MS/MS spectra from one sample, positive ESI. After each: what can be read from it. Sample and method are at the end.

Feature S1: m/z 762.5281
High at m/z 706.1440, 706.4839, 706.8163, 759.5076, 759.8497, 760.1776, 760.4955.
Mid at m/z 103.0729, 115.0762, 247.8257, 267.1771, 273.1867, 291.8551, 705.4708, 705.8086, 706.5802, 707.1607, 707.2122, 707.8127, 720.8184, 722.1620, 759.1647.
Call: Tentative composition C40H77NO10P+. Some main peaks are unassigned, so the spectrum may be mixed. Retention time: 10.0 min.

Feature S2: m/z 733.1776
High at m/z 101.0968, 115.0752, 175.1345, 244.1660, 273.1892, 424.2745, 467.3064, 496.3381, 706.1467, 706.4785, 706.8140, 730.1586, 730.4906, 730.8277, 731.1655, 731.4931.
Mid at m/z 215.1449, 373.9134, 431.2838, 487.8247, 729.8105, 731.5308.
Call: Low-mass fragments fit 115.0752 C6H11O2+. No confident formula. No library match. Retention time: 10.0 min.

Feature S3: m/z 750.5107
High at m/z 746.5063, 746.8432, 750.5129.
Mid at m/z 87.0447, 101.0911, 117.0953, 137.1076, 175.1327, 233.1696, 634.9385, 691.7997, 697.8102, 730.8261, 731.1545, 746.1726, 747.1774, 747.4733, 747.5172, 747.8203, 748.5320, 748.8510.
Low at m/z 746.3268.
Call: Low-mass fragments fit 137.1076 C8H13N2+, 87.0447 C4H7O2+. No confident formula. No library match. Retention time: 9.6 min.

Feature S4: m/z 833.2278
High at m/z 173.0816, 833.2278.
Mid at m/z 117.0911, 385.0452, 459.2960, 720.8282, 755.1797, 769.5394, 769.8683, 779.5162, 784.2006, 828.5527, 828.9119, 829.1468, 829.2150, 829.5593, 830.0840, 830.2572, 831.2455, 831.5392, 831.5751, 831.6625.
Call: Mass differences fit C6H6 to 755.1797. Low-mass fragments fit 117.0911 C6H13O2+. No confident formula. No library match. Retention time: 10.0 min.

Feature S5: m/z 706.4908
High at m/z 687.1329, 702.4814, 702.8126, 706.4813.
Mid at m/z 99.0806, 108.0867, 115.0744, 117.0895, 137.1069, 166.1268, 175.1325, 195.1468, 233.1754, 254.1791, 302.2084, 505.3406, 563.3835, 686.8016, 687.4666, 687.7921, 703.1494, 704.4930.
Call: Low-mass fragments fit 137.1069 C8H13N2+, 99.0806 C6H11O+. No confident formula. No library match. Retention time: 9.8 min.

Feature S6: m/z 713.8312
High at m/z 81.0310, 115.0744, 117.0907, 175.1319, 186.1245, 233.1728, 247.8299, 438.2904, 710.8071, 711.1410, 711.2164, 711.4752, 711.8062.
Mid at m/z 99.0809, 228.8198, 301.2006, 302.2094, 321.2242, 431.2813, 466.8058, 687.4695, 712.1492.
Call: Low-mass fragments fit 117.0907 C6H13O2+, 99.0809 C6H11O+. No confident formula. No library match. Retention time: 9.8 min.

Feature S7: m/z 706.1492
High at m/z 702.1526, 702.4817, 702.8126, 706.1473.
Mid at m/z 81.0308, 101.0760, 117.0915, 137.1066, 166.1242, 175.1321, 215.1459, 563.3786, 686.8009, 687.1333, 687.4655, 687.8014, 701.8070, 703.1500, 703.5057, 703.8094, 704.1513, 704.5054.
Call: Low-mass fragments fit 137.1066 C8H13N2+, 117.0915 C6H13O2+. No confident formula. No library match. Retention time: 9.8 min.

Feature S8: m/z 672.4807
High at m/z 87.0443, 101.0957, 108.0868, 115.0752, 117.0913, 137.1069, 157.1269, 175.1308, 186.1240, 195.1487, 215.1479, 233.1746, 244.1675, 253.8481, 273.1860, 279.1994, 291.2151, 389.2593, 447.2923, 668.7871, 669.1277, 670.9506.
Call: Low-mass fragments fit 137.1069 C8H13N2+, 117.0913 C6H13O2+, 115.0752 C6H11O2+, 87.0443 C4H7O2+. No confident formula. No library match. Retention time: 9.7 min.

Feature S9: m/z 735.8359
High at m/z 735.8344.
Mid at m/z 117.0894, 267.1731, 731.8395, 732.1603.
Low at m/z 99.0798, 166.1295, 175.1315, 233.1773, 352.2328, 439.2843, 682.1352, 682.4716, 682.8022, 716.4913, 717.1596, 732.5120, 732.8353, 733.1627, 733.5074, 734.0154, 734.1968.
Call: No confident formula. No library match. Retention time: 9.7 min.

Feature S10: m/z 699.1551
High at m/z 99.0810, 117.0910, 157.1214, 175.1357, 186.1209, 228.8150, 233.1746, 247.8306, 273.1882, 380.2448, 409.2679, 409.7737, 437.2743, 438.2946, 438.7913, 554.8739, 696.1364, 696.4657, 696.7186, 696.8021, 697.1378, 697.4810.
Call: Low-mass fragments fit 117.0910 C6H13O2+, 99.0810 C6H11O+. No confident formula. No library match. Retention time: 9.9 min.

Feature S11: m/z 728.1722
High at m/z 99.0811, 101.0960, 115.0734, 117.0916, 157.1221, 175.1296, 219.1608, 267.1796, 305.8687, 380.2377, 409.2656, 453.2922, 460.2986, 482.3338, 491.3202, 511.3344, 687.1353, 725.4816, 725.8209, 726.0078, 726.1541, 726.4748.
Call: Low-mass fragments fit 157.1221 C9H17O2+, 117.0916 C6H13O2+, 101.0960 C6H13O+. No confident formula. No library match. Retention time: 9.7 min.

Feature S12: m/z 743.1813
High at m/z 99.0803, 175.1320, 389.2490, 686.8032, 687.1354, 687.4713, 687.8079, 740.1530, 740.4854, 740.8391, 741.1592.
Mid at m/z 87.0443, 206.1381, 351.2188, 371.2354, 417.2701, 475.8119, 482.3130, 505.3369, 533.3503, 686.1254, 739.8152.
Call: Low-mass fragments fit 99.0803 C6H11O+, 87.0443 C4H7O2+. No confident formula. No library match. Retention time: 9.7 min.

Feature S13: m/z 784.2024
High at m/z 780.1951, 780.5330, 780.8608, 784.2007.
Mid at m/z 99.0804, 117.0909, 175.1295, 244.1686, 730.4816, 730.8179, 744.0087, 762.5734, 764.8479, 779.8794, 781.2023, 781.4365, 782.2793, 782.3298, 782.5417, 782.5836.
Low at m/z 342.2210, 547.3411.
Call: Low-mass fragments fit 117.0909 C6H13O2+, 99.0804 C6H11O+. No confident formula. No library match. Retention time: 9.8 min.

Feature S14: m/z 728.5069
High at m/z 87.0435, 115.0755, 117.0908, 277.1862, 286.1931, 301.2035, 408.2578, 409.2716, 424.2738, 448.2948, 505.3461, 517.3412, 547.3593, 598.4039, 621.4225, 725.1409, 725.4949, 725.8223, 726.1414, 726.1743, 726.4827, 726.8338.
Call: Low-mass fragments fit 117.0908 C6H13O2+, 115.0755 C6H11O2+, 87.0435 C4H7O2+. No confident formula. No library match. Retention time: 9.7 min.

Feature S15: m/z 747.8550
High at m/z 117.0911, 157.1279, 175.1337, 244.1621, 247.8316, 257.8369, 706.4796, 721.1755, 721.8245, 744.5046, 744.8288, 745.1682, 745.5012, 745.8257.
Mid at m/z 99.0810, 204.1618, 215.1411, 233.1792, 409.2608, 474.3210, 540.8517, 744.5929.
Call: Low-mass fragments fit 117.0911 C6H13O2+, 99.0810 C6H11O+. No confident formula. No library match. Retention time: 10.0 min.

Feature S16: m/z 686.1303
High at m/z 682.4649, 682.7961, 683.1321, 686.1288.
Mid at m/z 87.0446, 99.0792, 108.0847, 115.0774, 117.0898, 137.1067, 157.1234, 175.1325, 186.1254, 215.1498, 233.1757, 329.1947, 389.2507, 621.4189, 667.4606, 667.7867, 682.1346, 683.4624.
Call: Low-mass fragments fit 137.1067 C8H13N2+, 87.0446 C4H7O2+. No confident formula. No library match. Retention time: 9.7 min.

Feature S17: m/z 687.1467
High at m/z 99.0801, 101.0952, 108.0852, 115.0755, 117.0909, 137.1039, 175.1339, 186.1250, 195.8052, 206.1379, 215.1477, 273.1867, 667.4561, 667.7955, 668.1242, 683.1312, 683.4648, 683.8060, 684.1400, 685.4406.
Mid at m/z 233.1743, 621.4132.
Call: Low-mass fragments fit 117.0909 C6H13O2+, 115.0755 C6H11O2+. No confident formula. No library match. Retention time: 9.6 min.

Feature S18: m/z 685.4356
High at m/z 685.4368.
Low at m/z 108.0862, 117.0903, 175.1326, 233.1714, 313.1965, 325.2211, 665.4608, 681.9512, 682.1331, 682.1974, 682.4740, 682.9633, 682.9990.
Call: The ion is C42H63NaO4P+. This ion alone may not settle the call. Retention time: 10.0 min.

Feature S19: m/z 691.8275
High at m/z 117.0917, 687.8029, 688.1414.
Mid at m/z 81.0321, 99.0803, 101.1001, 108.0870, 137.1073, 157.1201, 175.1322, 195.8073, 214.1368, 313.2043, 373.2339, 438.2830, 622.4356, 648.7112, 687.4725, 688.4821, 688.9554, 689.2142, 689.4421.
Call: Low-mass fragments fit 137.1073 C8H13N2+, 99.0803 C6H11O+. No confident formula. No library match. Retention time: 9.9 min.

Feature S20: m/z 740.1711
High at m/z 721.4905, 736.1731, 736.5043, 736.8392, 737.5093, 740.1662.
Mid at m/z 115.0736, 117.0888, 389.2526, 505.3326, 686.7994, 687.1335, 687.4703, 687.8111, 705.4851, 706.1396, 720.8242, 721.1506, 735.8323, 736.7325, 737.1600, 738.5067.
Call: No confident formula. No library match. Retention time: 9.9 min.

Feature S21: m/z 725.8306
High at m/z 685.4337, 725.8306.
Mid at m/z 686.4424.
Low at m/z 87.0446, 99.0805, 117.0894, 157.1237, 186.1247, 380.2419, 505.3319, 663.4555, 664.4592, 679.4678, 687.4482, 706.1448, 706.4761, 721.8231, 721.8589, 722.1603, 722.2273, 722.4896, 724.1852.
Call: Low-mass fragments fit 99.0805 C6H11O+, 87.0446 C4H7O2+. No confident formula. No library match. Retention time: 10.1 min.

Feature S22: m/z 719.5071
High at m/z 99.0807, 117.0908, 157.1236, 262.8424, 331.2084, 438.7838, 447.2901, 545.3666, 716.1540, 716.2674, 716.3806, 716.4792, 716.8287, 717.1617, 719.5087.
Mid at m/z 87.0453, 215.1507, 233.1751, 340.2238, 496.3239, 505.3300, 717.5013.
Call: Low-mass fragments fit 117.0908 C6H13O2+, 99.0807 C6H11O+. No confident formula. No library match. Retention time: 9.9 min.
